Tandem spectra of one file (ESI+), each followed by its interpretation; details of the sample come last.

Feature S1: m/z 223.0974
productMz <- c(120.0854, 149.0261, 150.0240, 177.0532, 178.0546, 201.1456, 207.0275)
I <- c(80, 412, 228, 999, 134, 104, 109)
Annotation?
Likely Diethyl phthalate, CCOC(=O)c1ccccc1C(=O)OCC (C12H14O4, [M+H]+). This scan alone may not settle the call. Estimated probability 0.87. Retention time: 4.7 min.
Structure candidates for C12H14O4 [M+H]+, most likely first: 0.87 Diethyl phthalate, CCOC(=O)c1ccccc1C(=O)OCC | 0.13 something else
Assigned peaks: 177.0532: C10H9O3+ (loss of C2H6O)

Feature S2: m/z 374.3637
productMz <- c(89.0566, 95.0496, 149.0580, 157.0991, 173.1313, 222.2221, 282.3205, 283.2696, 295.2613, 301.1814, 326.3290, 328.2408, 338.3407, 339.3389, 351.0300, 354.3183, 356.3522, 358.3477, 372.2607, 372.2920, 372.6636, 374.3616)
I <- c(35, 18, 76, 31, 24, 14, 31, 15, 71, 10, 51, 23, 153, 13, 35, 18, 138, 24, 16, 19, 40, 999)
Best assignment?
Ion formula probably C22H48NO3+. This scan alone may not settle the call. Retention time: 6.6 min.

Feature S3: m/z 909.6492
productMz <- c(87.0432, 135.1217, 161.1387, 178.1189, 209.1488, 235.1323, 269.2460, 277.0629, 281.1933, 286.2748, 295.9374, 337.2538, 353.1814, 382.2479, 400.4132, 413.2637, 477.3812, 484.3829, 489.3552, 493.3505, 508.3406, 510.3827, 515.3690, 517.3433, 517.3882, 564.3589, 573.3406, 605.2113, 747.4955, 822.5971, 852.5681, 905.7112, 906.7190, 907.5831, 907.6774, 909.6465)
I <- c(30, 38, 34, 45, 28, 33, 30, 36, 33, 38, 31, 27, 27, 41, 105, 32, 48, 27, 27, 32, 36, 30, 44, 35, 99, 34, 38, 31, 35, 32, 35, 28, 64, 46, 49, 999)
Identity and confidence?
Low-mass fragments fit 161.1387 C6H17N4O+, 87.0432 C4H7O2+. Retention time: 8.4 min.

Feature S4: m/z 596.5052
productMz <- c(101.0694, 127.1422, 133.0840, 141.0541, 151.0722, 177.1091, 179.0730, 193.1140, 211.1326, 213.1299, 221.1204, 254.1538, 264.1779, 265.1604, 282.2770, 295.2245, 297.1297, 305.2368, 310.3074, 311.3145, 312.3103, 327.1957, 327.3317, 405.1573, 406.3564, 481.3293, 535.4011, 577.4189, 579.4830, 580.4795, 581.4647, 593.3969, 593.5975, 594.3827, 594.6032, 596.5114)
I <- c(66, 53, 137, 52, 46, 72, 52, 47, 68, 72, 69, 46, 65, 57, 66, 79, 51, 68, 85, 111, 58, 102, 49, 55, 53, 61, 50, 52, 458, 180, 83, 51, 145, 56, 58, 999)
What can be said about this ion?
Ion formula probably C32H70NO8+. This scan alone may not settle the call. Retention time: 8.6 min.

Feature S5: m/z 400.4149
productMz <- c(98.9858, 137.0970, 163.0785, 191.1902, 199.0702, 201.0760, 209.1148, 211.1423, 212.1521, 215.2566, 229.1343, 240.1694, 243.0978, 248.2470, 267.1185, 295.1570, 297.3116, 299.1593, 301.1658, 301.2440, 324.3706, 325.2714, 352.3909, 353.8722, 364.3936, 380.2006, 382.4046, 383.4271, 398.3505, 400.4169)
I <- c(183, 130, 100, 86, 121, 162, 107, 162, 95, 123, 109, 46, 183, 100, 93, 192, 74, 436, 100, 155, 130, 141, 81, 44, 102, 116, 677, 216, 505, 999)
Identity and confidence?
Ion formula probably C25H54NO2+. Retention time: 9.6 min.

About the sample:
Sample origin: Homo sapiens
MS platform: maXis
Study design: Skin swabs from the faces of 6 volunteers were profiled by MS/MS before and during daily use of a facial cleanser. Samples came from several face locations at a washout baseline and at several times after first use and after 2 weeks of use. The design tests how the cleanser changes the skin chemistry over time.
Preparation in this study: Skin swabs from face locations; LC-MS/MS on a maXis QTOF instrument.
Time: day 1, 0 hours after first use
Treatment: Colgate facial cleanser
Material: facial skin swab
Title: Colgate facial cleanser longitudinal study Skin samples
